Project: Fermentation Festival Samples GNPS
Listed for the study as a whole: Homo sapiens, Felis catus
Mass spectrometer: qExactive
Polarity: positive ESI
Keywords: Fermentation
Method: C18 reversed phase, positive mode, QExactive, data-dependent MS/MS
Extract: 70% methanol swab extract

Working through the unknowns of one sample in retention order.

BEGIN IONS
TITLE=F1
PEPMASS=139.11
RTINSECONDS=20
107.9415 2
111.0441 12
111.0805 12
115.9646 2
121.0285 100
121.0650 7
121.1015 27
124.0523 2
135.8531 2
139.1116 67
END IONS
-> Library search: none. No confident formula. By mass alone: 111.0805 C7H11O+.

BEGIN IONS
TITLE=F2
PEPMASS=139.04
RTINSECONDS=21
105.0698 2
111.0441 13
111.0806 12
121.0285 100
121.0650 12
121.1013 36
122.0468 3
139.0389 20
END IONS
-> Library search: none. No confident formula. By mass alone: 111.0441 C6H7O2+.

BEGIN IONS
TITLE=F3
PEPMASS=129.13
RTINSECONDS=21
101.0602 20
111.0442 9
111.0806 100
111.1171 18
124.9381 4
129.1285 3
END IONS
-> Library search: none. No confident formula.

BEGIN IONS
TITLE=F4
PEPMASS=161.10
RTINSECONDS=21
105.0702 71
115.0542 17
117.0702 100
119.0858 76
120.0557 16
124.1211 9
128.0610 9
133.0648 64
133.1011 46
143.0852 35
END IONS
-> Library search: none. No confident formula.

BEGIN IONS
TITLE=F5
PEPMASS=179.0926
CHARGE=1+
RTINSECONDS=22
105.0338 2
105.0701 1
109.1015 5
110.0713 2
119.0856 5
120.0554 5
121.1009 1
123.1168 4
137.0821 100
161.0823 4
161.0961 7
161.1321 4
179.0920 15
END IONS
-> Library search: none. No confident formula. By mass alone: 137.0821 C6H9N4+, 120.0554 C6H6N3+, 119.0856 C9H11+.

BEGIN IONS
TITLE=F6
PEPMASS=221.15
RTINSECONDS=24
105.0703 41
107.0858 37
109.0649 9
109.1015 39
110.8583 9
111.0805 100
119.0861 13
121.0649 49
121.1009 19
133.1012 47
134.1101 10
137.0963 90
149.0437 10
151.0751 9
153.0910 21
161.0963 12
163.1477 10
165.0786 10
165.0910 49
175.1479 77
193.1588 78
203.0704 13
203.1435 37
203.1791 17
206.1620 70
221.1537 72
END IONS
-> The ion at 111.0805 would be the monomer if this is a proton-bound dimer. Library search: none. No confident formula. By mass alone: 111.0805 C7H11O+, 109.1015 C8H13+.

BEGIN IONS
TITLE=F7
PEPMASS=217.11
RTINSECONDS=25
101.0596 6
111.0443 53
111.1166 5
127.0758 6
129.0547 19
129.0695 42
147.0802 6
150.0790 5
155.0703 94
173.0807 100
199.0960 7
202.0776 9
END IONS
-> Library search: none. No confident formula. By mass alone: 111.1166 C8H15+.

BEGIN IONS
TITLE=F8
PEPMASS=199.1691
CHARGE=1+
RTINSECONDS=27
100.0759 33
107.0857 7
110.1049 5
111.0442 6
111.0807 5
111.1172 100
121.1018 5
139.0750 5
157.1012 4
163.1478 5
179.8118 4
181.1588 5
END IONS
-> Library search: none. No confident formula. By mass alone: 111.1172 C8H15+.

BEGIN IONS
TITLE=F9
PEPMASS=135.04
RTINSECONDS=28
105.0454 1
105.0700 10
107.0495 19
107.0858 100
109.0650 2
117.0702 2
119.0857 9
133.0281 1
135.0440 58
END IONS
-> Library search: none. No confident formula.

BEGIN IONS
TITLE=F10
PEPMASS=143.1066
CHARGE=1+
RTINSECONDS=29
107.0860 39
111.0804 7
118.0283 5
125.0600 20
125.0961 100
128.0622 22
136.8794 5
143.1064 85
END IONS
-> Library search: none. No confident formula. By mass alone: 125.0961 C8H13O+, 111.0804 C7H11O+.

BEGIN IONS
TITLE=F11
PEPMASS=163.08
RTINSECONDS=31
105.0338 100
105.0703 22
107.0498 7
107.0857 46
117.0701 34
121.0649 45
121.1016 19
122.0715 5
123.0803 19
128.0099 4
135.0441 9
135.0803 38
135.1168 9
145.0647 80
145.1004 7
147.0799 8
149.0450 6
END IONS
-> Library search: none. No confident formula.

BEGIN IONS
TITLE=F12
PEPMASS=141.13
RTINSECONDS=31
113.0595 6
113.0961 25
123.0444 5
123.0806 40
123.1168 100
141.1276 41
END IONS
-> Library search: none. No confident formula.

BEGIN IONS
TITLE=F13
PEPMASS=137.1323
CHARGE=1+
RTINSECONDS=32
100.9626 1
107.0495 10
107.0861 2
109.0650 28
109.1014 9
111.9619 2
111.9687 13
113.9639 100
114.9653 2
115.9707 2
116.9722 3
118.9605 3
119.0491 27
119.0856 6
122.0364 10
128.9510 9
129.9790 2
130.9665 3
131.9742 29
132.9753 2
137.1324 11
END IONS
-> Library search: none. No confident formula. By mass alone: 109.1014 C8H13+.

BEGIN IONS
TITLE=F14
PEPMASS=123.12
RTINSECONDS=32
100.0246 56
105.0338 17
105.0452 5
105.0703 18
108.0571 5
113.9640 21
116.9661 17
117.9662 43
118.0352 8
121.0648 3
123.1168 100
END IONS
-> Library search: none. No confident formula.

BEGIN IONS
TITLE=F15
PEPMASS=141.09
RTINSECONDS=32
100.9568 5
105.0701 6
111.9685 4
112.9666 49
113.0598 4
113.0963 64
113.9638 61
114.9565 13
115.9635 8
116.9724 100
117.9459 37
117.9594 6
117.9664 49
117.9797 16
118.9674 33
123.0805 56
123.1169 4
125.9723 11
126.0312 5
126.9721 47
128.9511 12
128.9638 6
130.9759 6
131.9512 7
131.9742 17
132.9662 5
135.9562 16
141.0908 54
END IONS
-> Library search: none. No confident formula. By mass alone: 123.0805 C8H11O+, 113.0963 C7H13O+.
